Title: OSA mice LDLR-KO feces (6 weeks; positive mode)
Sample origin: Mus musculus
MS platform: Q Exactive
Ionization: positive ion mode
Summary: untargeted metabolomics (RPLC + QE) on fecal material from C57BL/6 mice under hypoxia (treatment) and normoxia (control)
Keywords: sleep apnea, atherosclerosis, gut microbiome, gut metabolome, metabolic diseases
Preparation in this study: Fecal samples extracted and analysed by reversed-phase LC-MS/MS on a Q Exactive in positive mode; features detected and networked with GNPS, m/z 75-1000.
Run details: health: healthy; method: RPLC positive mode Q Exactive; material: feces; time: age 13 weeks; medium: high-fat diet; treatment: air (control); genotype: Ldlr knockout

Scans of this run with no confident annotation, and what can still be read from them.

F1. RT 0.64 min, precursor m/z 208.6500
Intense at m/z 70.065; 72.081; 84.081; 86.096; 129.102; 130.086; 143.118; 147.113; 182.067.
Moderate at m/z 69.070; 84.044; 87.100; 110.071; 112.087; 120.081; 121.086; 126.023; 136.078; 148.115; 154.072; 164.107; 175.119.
No confident match or formula.

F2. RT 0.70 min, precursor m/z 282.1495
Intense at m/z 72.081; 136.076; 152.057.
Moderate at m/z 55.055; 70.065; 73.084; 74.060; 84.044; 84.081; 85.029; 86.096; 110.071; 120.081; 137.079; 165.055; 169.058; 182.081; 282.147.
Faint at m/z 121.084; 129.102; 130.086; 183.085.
By mass alone: 120.081 C8H10N+, 74.060 C3H8NO+, 72.081 C4H10N+.

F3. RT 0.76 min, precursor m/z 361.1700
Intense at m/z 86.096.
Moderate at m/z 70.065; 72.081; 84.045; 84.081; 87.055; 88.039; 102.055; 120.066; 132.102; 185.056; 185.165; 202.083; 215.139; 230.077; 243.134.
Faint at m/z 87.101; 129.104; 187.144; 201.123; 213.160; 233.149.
[M+H]+ of C14H24N4O7; a weak lead is Asn-Asp-Ile, CCC(C)C(NC(=O)C(CC(=O)O)NC(=O)C(N)CC(N)=O)C(=O)O or something close to it. Estimated probability 0.51.
Chance of each structure for C14H24N4O7 [M+H]+: Asn-Asp-Ile, CCC(C)C(NC(=O)C(CC(=O)O)NC(=O)C(N)CC(N)=O)C(=O)O: 0.31; Asn-Asp-Leu, CC(C)CC(NC(=O)C(CC(=O)O)NC(=O)C(N)CC(N)=O)C(=O)O: 0.06; other: 0.63

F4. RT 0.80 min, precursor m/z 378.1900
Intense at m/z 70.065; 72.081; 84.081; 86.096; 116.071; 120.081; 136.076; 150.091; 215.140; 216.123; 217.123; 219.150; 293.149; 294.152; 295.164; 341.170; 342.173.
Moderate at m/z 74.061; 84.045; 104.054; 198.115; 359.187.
By mass alone: 86.096 C5H12N+, 72.081 C4H10N+, 70.065 C4H8N+. Commonly read as 86.096 (leucine or isoleucine immonium), 70.065 (proline immonium), though other structures fit.

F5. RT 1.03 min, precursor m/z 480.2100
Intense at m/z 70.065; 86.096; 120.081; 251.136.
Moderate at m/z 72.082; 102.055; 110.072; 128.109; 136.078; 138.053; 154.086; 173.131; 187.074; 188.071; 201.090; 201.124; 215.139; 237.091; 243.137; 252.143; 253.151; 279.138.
By mass alone: 120.081 C8H10N+, 86.096 C5H12N+, 70.065 C4H8N+. Commonly read as 120.081 (phenylalanine immonium), 86.096 (leucine or isoleucine immonium), 70.065 (proline immonium), though other structures fit.

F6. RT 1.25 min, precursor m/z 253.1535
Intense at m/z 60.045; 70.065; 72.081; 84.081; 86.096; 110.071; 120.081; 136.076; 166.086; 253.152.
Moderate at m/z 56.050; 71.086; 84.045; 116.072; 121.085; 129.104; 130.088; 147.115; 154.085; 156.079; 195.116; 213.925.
Best ion formula, uncertain: C11H22N2NaO3+. This scan alone may not settle the call. Estimated probability 0.52.

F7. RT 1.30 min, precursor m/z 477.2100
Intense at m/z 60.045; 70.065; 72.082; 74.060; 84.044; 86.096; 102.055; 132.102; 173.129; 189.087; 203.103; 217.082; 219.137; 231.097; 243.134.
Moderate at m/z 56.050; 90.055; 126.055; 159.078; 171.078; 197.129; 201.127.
By mass alone: 86.096 C5H12N+, 84.044 C4H6NO+, 60.045 C2H6NO+. Commonly read as 86.096 (leucine or isoleucine immonium), 84.044 (glutamate or glutamine fragment), though other structures fit.

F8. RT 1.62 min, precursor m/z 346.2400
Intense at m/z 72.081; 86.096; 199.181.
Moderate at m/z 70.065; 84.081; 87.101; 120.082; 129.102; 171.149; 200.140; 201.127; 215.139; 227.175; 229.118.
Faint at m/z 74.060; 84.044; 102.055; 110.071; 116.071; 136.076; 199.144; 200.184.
By mass alone: 86.096 C5H12N+, 72.081 C4H10N+, 70.065 C4H8N+. Commonly read as 86.096 (leucine or isoleucine immonium), 70.065 (proline immonium), though other structures fit.
